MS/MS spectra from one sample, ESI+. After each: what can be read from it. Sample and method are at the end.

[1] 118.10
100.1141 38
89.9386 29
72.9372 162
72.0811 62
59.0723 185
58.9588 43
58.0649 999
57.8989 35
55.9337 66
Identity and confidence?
Unknown. Observed at 1.3 min.

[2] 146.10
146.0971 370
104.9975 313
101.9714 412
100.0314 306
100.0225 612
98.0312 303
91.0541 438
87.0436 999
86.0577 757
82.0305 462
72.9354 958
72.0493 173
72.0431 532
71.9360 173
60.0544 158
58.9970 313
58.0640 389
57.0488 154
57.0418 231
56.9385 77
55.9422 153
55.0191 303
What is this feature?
Reads as inorganic or metal-containing ion. A better scan would help confirm this. (p = 0.78). Observed at 1.3 min.

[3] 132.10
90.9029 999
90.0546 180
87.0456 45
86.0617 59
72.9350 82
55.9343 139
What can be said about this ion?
Fragments with one fitting formula: 90.0546 C3H8NO2+. Observed at 1.3 min.

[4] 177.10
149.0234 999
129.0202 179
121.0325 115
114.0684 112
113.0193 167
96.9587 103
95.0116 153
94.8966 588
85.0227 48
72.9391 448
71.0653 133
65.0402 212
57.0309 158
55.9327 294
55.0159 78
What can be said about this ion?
Reads as inorganic or metal-containing ion. A better scan would help confirm this. (p = 0.78). Observed at 1.3 min.

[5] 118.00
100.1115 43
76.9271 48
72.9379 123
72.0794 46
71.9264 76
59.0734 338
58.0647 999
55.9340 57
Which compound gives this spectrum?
Reads as inorganic or metal-containing ion. A better scan would help confirm this. (p = 0.78). Observed at 1.3 min.

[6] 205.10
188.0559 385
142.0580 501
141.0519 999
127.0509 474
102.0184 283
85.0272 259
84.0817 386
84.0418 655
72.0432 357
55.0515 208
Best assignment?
Reads as inorganic or metal-containing ion. A better scan would help confirm this. (p = 0.78). Observed at 1.3 min.

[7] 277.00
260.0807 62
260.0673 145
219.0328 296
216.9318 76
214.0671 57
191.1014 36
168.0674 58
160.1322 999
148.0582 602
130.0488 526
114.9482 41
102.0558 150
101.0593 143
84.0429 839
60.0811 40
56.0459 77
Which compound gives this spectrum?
Reads as inorganic or metal-containing ion. A better scan would help confirm this. (p = 0.78). Observed at 1.3 min.

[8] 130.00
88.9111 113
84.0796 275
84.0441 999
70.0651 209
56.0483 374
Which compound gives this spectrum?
Reads as inorganic or metal-containing ion. A better scan would help confirm this. (p = 0.78). Observed at 1.3 min.

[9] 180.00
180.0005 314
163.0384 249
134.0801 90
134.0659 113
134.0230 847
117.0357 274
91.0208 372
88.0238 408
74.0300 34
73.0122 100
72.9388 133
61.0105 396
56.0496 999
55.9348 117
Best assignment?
Reads as inorganic or metal-containing ion. A better scan would help confirm this. (p = 0.78). Observed at 1.3 min.

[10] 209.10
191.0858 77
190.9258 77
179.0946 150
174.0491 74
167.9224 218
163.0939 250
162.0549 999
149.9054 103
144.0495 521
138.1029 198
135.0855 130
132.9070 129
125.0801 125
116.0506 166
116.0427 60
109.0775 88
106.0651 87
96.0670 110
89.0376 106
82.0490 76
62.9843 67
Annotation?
Reads as inorganic or metal-containing ion. A better scan would help confirm this. (p = 0.78). Observed at 1.3 min.

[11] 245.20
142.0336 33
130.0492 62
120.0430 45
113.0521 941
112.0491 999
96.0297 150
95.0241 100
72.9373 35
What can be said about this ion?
Reads as inorganic or metal-containing ion. A better scan would help confirm this. (p = 0.78). Observed at 1.3 min.

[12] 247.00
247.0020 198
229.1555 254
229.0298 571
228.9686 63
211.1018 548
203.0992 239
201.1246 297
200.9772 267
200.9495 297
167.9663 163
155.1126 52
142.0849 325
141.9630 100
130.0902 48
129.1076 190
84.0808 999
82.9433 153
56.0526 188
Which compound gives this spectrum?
Reads as inorganic or metal-containing ion. A better scan would help confirm this. (p = 0.78). Observed at 1.3 min.

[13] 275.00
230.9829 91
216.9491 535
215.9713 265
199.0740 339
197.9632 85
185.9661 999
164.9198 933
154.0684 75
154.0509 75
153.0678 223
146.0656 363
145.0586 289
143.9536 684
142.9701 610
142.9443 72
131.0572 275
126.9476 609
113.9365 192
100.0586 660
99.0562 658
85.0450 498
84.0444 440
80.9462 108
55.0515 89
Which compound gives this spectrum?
Reads as inorganic or metal-containing ion. A better scan would help confirm this. (p = 0.78). Observed at 1.3 min.

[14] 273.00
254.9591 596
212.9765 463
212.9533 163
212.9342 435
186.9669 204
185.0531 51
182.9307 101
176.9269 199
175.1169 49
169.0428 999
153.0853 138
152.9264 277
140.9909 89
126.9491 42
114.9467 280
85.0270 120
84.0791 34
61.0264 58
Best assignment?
Reads as inorganic or metal-containing ion. A better scan would help confirm this. (p = 0.78). Observed at 1.3 min.

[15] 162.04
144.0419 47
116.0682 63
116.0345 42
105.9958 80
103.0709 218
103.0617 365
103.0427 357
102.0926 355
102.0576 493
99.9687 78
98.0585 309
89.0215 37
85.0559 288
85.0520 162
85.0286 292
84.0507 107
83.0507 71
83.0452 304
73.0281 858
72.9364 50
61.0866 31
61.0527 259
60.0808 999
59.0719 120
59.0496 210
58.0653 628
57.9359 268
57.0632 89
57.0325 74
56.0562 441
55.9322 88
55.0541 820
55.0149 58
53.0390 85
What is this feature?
Fragments with one fitting formula: 85.0286 C4H5O2+, 73.0281 C3H5O2+, 58.0653 C3H8N+. Commonly read as 85.0286 (the acylcarnitine marker), though other structures fit. Observed at 1.3 min.

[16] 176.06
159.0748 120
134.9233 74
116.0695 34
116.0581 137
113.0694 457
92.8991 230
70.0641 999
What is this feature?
Reads as inorganic or metal-containing ion. A better scan would help confirm this. (p = 0.78). Observed at 1.3 min.

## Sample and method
Organism or sample type: Mus musculus
MS platform: ABI Sciex 5600 TripleTOF
Study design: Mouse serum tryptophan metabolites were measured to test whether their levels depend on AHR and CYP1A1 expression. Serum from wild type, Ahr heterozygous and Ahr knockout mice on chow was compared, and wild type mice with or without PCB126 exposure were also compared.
Treatment: none (chow diet)
Genotype: wild type
Material: serum
Sample: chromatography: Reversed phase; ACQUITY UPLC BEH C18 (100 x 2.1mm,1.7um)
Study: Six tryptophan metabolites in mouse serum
